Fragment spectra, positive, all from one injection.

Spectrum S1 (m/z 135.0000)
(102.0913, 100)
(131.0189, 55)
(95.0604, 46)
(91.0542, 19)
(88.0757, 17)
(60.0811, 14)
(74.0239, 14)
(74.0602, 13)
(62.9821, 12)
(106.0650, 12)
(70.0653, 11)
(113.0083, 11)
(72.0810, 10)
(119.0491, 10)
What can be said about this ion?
Low-mass fragments fit 74.0239 C2H4NO2+. Formula: undetermined. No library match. Elutes at 0.3 min.

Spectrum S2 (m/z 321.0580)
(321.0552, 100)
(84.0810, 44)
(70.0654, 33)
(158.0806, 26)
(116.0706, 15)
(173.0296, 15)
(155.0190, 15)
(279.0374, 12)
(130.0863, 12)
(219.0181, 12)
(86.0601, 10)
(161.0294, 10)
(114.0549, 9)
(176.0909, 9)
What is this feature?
Low-mass fragments fit 130.0863 C6H12NO2+, 116.0706 C5H10NO2+, 114.0549 C5H8NO2+, 86.0601 C4H8NO+, 84.0810 C5H10N+, 70.0654 C4H8N+. Often a marker: 84.0810 (lysine or pipecolate immonium), 70.0654 (proline immonium); isomers are possible. Formula: undetermined. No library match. Elutes at 0.3 min.

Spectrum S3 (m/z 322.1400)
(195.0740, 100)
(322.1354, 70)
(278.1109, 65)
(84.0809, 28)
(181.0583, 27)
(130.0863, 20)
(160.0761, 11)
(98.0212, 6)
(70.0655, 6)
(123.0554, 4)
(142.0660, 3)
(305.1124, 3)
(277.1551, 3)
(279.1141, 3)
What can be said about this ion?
Low-mass fragments fit 130.0863 C6H12NO2+, 84.0809 C5H10N+, 70.0655 C4H8N+. Often a marker: 84.0809 (lysine or pipecolate immonium); isomers are possible. Formula: undetermined. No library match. Elutes at 0.4 min.

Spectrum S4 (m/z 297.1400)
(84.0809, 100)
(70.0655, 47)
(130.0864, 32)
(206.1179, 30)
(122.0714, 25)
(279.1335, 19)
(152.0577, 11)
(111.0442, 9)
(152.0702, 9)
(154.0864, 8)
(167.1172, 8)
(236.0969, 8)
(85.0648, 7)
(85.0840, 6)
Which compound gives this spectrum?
Low-mass fragments fit 154.0864 C8H12NO2+, 130.0864 C6H12NO2+, 122.0714 C6H8N3+, 85.0648 C5H9O+, 84.0809 C5H10N+, 70.0655 C4H8N+. Often a marker: 84.0809 (lysine or pipecolate immonium), 70.0655 (proline immonium); isomers are possible. Formula: undetermined. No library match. Elutes at 0.4 min.

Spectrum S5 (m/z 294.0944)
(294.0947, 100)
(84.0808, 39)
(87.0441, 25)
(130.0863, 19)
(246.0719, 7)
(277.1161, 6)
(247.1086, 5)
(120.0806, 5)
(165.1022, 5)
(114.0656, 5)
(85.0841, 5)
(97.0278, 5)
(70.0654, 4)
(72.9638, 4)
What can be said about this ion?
Tentative composition C12H17NNaO6+. Another ion of the same compound would help confirm this. Elutes at 0.5 min.
Fragment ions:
- 70.0654: C4H8N+
- 84.0808: C5H10N+
- 87.0441: C4H7O2+
- 97.0278: C5H5O2+
- 120.0806: C8H10N+
- 130.0863: C6H12NO2+
- 294.0947: precursor

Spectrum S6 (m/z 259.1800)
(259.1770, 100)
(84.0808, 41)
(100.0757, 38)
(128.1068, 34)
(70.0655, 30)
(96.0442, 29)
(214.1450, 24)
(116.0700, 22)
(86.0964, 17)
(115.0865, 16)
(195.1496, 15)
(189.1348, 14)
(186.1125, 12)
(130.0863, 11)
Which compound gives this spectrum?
Ranked ion formulas (unconfirmed): C16H23N2O+ (score 0.87, explains 57%). Top candidate: [M+H]+ of C16H22N2O. Assuming C16H23N2O+: peaks explained: 195.1496 C11H19N2O+, 128.1068 C7H14NO+, 115.0865 C5H11N2O+, 100.0757 C5H10NO+, 96.0442 C5H6NO+, 86.0964 C5H12N+, 84.0808 C5H10N+, 70.0655 C4H8N+. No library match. Elutes at 0.5 min.

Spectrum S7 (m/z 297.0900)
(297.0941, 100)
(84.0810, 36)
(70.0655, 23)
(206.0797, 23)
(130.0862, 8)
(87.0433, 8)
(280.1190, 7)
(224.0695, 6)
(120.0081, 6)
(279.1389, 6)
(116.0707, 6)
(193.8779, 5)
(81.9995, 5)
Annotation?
Low-mass fragments fit 130.0862 C6H12NO2+, 116.0707 C5H10NO2+, 84.0810 C5H10N+, 70.0655 C4H8N+. Often a marker: 84.0810 (lysine or pipecolate immonium), 70.0655 (proline immonium); isomers are possible. Formula: undetermined. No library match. Elutes at 0.6 min.

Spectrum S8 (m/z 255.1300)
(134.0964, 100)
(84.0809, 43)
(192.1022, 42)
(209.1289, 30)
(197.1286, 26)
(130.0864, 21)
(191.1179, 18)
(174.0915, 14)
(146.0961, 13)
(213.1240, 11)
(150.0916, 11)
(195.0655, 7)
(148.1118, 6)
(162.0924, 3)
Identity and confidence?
Low-mass fragments fit 130.0864 C6H12NO2+, 84.0809 C5H10N+. Often a marker: 84.0809 (lysine or pipecolate immonium); isomers are possible. Formula: undetermined. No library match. Elutes at 0.9 min.

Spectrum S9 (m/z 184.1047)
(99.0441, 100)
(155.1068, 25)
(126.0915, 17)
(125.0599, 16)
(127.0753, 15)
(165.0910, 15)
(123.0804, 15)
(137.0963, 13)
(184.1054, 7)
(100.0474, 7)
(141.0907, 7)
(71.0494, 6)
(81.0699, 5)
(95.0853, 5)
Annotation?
The ion is C10H15O3+. What was isolated is the M+1 isotope of that ion. Elutes at 1.7 min.

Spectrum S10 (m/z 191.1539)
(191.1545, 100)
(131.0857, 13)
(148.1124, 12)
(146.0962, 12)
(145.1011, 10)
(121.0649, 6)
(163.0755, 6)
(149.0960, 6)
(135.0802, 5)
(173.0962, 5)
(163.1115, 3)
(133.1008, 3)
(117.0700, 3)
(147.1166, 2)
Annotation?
Likely formula C12H18N2 ([M+H]+, ion C12H19N2+). Elutes at 2.3 min.
Fragment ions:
- 117.0700: C9H9+ (C3H10N2 lost)
- 131.0857: C10H11+ (C2H8N2 lost)
- 133.1008: C10H13+ (C2H6N2 lost)
- 145.1011: C11H13+ (CH6N2 lost)
- 146.0962: C10H12N+ (C2H7N lost)
- 147.1166: C11H15+ (CH4N2 lost)
- 148.1124: C10H14N+ (C2H5N lost)
- 191.1545: precursor

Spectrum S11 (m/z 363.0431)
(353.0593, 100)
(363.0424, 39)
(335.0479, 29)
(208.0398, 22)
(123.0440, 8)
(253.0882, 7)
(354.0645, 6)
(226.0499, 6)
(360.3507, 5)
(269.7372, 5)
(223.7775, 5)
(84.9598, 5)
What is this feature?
Precursor loses CO to 335.0479. Low-mass fragments fit 123.0440 C7H7O2+. Formula: undetermined. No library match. Elutes at 2.4 min.

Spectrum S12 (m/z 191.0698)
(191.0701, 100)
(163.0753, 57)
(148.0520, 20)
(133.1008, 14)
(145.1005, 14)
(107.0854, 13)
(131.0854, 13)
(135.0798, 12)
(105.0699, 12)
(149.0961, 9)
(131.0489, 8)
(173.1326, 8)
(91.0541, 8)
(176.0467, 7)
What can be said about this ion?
[M+H-H2O]+ of C11H12O4; a weak lead is 3,4-Dimethoxycinnamic acid, COc1ccc(C=CC(=O)O)cc1OC or something close to it. Elutes at 2.5 min.
Fragment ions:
- 91.0541: C7H7+
- 105.0699: C8H9+ (C3H2O3 lost)
- 107.0854: C8H11+ (C3O3 lost)
- 131.0489: C9H7O+ (C2H4O2 lost)
- 135.0798: C9H11O+ (C2O2 lost)
- 148.0520: C9H8O2+•
- 163.0753: C10H11O2+ (CO lost)
- 176.0467: C10H8O3+•
- 191.0701: precursor
Chance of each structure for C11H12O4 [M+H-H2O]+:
- 0.44 3,4-Dimethoxycinnamic acid, COc1ccc(C=CC(=O)O)cc1OC
- 0.03 3,5-Dimethoxycinnamic acid, COc1cc(C=CC(=O)O)cc(OC)c1
- 0.53 not listed

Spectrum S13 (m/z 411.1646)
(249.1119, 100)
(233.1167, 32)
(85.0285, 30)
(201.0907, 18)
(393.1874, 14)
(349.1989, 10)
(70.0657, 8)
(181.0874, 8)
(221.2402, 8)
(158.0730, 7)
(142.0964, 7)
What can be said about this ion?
Tentative composition C20H27O9+. Elutes at 2.8 min.
Fragment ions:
- 85.0285: C4H5O2+
- 201.0907: C13H13O2+
- 233.1167: C14H17O3+
- 249.1119: C14H17O4+
Chance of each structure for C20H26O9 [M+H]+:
- 0.13 CCCCc1c(C)c2cc(O)c(OC3OC(CO)C(O)C(O)C3O)cc2oc1=O
- 0.87 not listed

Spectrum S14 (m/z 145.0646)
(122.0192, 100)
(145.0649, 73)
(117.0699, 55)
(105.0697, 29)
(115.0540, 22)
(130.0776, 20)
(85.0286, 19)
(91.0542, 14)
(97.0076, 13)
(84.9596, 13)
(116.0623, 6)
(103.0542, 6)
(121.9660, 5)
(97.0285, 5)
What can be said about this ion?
The ion is C10H9O+. Elutes at 2.8 min.

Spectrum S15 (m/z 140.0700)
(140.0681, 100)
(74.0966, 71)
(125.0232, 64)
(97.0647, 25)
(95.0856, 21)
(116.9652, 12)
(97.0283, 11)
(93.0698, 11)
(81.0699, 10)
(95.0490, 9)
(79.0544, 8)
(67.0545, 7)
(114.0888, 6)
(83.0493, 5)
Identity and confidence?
Precursor loses HNCO to 97.0647, CH3NO to 95.0490. Low-mass fragments fit 97.0647 C6H9O+, 97.0283 C5H5O2+, 95.0490 C6H7O+, 93.0698 C7H9+, 83.0493 C5H7O+, 81.0699 C6H9+, 79.0544 C6H7+, 74.0966 C4H12N+, 67.0545 C5H7+. Formula: undetermined. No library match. Elutes at 3.1 min.

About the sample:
Sample origin: Homo sapiens
Mass spectrometer: Q Exactive
Study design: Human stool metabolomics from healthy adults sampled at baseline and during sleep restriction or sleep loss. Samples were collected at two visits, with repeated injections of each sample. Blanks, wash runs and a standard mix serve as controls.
Extract: ethanol-water (9:1)
Time: visit 2
Material: stool
Treatment: sleep restriction/sleep loss
Method: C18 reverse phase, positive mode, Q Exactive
Data set: ONR Primary - Stool
